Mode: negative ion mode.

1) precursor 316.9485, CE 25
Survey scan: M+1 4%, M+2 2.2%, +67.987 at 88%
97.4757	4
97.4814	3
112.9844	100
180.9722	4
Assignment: Likely inorganic or metal-containing ion. This scan alone may not settle the call. It comes off at 14.2 min.

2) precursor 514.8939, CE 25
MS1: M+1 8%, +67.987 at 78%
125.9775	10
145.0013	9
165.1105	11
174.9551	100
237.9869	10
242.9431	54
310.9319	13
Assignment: Likely inorganic or metal-containing ion. It comes off at 14.2 min.

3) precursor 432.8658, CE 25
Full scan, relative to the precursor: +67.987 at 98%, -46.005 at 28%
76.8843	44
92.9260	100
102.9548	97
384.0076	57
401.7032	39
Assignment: Likely inorganic or metal-containing ion. It comes off at 14.2 min.

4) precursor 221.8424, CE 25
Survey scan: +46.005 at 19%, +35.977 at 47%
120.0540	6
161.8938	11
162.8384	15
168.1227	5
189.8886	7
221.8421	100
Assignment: Likely inorganic or metal-containing ion. It comes off at 14.3 min.

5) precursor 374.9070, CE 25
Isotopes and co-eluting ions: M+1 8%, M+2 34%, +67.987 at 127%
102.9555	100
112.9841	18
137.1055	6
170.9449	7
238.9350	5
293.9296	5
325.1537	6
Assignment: Probably not a sample metabolite as such: salt cluster ion, C5H5O10ClNa5-. It comes off at 14.3 min.

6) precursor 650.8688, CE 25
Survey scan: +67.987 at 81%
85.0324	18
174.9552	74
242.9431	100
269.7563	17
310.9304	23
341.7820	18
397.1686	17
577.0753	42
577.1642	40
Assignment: Likely inorganic or metal-containing ion. It comes off at 14.3 min.

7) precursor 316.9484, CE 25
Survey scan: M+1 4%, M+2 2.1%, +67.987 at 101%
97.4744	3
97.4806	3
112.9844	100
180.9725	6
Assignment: Likely inorganic or metal-containing ion. This scan alone may not settle the call. It comes off at 14.3 min.

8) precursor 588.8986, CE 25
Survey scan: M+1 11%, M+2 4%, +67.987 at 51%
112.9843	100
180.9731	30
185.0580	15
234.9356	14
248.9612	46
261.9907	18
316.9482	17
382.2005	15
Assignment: Likely inorganic or metal-containing ion. It comes off at 14.3 min.

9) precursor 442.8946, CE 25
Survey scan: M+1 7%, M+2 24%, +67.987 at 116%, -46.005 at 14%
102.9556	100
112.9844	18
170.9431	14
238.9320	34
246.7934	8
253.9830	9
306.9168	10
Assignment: Likely inorganic or metal-containing ion. It comes off at 14.4 min.

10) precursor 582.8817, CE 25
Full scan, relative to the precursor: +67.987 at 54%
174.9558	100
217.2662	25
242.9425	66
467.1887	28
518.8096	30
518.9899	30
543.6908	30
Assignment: Likely inorganic or metal-containing ion. It comes off at 14.4 min.

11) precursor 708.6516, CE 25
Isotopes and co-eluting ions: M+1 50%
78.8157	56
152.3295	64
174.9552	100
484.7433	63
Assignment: Composition C44H86NO5-; not identified further. This scan alone may not settle the call. Some main peaks are unassigned, so the spectrum may be mixed. It comes off at 14.4 min.

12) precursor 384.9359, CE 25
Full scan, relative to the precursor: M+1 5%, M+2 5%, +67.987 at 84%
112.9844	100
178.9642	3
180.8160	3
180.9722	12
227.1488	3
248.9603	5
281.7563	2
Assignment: Probably not a sample metabolite as such: salt cluster ion, C6O6F9Na2-. It comes off at 14.4 min.

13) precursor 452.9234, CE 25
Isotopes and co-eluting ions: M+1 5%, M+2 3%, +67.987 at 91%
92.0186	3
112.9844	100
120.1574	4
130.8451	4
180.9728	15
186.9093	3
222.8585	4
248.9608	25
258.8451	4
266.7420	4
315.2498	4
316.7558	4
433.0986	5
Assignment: Likely inorganic or metal-containing ion. It comes off at 14.4 min.

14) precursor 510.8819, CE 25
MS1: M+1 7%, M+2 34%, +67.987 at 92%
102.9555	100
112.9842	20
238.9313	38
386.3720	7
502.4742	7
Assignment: Likely inorganic or metal-containing ion. This scan alone may not settle the call. It comes off at 14.4 min.

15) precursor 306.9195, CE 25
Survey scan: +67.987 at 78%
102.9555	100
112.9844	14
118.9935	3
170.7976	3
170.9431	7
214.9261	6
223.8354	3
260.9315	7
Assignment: Likely inorganic or metal-containing ion. It comes off at 14.4 min.

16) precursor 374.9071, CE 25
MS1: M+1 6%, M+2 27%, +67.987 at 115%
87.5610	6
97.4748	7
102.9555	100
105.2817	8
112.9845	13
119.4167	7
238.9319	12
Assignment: Probably not a sample metabolite as such: salt cluster ion, C5H5O10ClNa5-. This scan alone may not settle the call. It comes off at 14.4 min.

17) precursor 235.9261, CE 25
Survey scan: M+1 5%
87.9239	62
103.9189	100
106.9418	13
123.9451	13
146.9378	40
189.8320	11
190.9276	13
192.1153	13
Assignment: Likely inorganic or metal-containing ion. It comes off at 14.5 min.

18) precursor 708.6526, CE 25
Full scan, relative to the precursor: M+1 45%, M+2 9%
105.8899	16
164.9244	17
359.7891	18
477.7809	20
568.6693	20
662.6439	100	C43H84NO3- (loss of CH2O2)
Assignment: Tentative composition C44H86NO5-. It comes off at 14.5 min.

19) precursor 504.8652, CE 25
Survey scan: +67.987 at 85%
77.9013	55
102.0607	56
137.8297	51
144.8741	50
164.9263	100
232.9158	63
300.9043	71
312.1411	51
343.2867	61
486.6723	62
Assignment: Likely inorganic or metal-containing ion. It comes off at 14.6 min.

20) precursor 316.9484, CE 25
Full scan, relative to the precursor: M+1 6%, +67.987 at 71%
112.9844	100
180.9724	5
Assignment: Likely inorganic or metal-containing ion. It comes off at 14.6 min.

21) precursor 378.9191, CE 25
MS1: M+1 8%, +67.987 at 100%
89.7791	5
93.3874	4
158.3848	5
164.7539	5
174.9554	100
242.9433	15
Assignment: Likely inorganic or metal-containing ion. It comes off at 14.6 min.

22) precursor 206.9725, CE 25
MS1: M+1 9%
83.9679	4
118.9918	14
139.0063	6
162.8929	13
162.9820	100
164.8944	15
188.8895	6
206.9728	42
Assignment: Likely inorganic or metal-containing ion. It comes off at 14.6 min.

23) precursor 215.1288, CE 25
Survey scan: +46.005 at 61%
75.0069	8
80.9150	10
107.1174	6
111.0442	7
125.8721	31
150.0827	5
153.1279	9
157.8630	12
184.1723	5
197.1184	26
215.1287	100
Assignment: Ion C11H19O4-, likely [M-H]- of C11H20O4; structure open. It comes off at 14.6 min.

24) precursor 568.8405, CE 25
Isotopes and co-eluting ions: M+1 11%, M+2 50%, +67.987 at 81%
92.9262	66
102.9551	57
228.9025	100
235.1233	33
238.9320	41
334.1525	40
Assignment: Likely inorganic or metal-containing ion. It comes off at 14.6 min.

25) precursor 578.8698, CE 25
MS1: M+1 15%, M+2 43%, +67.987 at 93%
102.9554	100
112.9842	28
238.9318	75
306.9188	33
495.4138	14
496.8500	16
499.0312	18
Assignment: Likely inorganic or metal-containing ion. It comes off at 14.6 min.

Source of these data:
Organism or sample type: Homo sapiens
Mass spectrometer: Thermo Q Exactive Orbitrap
Sample metadata: blank injection
Extract: methanol-chloroform lipid extraction
Method: negative ion mode
Medium: DMEM with 10% fetal bovine serum
Material: renal cancer cells
Strain: RCC4
Genotype: control shRNA (shNC)
Title: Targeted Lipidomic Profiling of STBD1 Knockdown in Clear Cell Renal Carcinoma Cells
